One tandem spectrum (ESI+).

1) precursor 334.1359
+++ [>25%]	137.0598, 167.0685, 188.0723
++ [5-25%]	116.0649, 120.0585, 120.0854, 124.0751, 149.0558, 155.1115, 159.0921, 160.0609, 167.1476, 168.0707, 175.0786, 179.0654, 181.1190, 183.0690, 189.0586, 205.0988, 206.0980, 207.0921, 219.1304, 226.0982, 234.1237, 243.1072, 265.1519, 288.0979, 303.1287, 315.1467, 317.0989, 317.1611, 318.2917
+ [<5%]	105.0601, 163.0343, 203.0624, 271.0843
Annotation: Ion formula probably C18H21O6+. The selected precursor is its M+1 isotope peak. RT = 136 s

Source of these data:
Source: Homo sapiens
MS platform: maXis
Preparation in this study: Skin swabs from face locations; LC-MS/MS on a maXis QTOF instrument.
Treatment: Colgate facial cleanser
Material: facial skin swab
Time: day 1, 4 hours after first use
Title: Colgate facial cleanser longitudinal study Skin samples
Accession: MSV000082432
